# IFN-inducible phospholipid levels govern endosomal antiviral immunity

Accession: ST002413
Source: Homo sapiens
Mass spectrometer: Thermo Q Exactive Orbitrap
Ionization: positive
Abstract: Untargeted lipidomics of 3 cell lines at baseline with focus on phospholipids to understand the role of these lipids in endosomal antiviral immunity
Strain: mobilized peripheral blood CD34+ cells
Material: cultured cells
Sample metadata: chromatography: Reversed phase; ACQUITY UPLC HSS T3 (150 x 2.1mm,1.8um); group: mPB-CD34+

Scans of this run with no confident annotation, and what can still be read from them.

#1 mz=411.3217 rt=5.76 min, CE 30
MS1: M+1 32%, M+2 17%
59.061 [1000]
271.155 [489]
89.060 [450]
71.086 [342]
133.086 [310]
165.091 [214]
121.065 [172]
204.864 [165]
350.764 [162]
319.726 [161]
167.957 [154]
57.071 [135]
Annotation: Ion formula probably C23H43N2O4+. Another ion of the same compound would help confirm this.
Peak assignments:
  57.071: C4H9+
  59.061: C2H7N2+
  71.086: C5H11+
  121.065: C8H9O+
  165.091: C10H13O2+

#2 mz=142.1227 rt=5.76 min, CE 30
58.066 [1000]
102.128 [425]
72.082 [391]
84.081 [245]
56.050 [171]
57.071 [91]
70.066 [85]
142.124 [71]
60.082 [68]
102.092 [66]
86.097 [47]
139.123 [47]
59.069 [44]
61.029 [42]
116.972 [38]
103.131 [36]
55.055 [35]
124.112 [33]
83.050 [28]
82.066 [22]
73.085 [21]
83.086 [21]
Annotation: Likely formula C8H15NO ([M+H]+, ion C8H16NO+). The spectrum may be mixed.
Peak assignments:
  56.050: C3H6N+ (C5H10O lost)
  57.071: C4H9+ (C4H7NO lost)
  58.066: C3H8N+ (C5H8O lost)
  60.082: C3H10N+ (C5H6O lost)
  70.066: C4H8N+ (C4H8O lost)
  72.082: C4H10N+ (C4H6O lost)
  84.081: C5H10N+ (C3H6O lost)
  86.097: C5H12N+ (C3H4O lost)
  102.092: C5H12NO+ (C3H4 lost)
  142.124: precursor

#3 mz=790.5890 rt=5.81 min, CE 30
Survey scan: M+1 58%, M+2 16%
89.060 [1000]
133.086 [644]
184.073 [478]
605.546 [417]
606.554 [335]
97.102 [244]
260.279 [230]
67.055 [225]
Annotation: Small ions: 97.102 C7H13+, 89.060 C4H9O2+, 67.055 C5H7+. Often a marker: 89.060 (polyethylene glycol unit); isomers are possible.

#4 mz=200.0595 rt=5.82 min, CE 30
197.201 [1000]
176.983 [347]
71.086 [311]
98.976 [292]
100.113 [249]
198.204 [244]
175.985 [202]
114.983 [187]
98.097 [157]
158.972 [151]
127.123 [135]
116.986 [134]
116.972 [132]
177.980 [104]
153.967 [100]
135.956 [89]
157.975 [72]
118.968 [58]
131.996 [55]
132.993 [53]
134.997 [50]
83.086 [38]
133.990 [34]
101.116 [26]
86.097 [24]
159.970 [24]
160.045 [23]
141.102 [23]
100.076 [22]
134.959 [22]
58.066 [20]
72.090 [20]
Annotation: Small ions: 71.086 C5H11+. The spectrum may be mixed.

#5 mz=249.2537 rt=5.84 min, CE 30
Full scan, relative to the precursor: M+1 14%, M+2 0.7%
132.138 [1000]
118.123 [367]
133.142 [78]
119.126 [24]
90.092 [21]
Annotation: Small ions: 132.138 C7H18NO+, 118.123 C6H16NO+.

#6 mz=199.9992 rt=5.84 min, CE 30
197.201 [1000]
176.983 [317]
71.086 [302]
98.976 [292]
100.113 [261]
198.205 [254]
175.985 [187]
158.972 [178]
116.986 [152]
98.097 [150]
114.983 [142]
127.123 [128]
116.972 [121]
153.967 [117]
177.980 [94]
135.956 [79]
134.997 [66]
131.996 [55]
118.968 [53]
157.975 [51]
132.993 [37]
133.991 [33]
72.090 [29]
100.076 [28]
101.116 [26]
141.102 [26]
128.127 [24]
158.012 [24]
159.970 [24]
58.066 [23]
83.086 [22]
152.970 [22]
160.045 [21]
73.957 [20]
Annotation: Not annotated. The spectrum may be mixed.

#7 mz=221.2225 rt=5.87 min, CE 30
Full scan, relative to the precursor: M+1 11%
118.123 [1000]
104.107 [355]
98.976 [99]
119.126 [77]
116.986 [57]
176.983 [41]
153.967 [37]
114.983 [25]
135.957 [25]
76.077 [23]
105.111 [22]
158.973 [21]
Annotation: Small ions: 118.123 C6H16NO+, 104.107 C5H14NO+. Often a marker: 104.107 (choline); isomers are possible.

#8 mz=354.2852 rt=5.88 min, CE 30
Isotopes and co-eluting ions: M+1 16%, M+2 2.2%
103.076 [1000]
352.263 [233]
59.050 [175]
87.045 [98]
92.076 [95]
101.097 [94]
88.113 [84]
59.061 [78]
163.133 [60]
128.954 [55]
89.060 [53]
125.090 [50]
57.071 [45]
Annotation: Likely formula C17H36O6 ([M+NH4]+, ion C17H40NO6+). This scan alone may not settle the call.
Peak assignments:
  57.071: C4H9+
  59.050: C3H7O+
  87.045: C4H7O2+
  89.060: C4H9O2+
  101.097: C6H13O+
  103.076: C5H11O2+
  163.133: C8H19O3+
Ranked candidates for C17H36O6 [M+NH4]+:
  CCCCOCCOCCOCOCCOCCOCCCC: 38%
  not listed: 62%

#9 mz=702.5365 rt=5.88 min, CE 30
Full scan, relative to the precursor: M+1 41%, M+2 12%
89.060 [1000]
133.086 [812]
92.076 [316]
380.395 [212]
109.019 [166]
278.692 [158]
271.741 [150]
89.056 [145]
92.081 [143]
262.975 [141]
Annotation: Ion formula probably C35H76NO12+.
Peak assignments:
  89.060: C4H9O2+
  133.086: C6H13O3+
Ranked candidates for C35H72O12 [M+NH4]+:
  CCCCCCCCCCCCCOCCOCCOCCOCCOCCOCCOCCOCCOCCOCCOCCO: 16%
  not listed: 84%

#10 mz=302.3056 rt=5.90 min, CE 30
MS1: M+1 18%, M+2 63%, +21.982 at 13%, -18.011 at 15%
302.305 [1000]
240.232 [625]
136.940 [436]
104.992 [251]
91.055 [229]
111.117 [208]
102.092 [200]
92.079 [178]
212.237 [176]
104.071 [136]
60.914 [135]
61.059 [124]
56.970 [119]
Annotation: Ion formula probably C18H40NO2+.

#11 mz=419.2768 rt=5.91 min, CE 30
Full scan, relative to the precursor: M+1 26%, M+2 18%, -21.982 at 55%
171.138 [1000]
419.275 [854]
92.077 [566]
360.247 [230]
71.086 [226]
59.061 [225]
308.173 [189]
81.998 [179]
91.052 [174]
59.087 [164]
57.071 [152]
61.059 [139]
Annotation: Small ions: 71.086 C5H11+, 57.071 C4H9+.

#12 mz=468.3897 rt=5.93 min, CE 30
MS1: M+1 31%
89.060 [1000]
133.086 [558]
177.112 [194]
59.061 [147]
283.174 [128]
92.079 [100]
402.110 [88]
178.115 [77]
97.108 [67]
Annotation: Likely formula C24H50O7 ([M+NH4]+, ion C24H54NO7+). Class: Organooxygen compounds. This scan alone may not settle the call.
Ranked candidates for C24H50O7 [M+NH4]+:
  Hexaethylene glycol monododecyl ether, CCCCCCCCCCCCOCCOCCOCCOCCOCCOCCO: 10%
  CCCCCCCCCCC(C)OCCOCCOCCOCCOCCOCCO (in silico): 7%
  CC(C)CC(C)CC(CC(C)C)OCCOCCOCCOCCOCCOCCO: 3%
  not listed: 80%

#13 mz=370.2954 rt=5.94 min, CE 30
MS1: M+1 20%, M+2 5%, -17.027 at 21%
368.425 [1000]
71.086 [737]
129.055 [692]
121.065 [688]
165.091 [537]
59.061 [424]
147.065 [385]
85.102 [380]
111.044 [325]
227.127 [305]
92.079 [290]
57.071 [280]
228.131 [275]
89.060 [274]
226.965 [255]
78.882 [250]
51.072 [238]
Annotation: Likely formula C21H36O4 ([M+NH4]+, ion C21H40NO4+).
Peak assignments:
  57.071: C4H9+
  71.086: C5H11+
  85.102: C6H13+
  111.044: C6H7O2+
  121.065: C8H9O+
  129.055: C6H9O3+
  147.065: C6H11O4+

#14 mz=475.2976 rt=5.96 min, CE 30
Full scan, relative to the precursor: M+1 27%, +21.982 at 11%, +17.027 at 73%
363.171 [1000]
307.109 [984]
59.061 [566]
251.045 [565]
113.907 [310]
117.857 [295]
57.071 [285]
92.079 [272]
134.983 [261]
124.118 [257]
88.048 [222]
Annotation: Ion formula probably C28H44O4P+.

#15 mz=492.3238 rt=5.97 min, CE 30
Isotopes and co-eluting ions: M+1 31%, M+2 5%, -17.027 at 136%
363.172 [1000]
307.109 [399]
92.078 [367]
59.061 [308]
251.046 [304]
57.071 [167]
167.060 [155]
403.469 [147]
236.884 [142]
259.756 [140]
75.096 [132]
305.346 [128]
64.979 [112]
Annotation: The ion is C28H47NO4P+. This scan alone may not settle the call.

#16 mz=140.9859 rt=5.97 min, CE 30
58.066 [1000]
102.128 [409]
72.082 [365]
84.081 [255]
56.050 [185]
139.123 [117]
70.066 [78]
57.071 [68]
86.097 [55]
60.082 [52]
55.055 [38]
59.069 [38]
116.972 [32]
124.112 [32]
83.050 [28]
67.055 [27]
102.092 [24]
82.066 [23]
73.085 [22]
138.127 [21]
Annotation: Unassigned. The spectrum may be mixed.
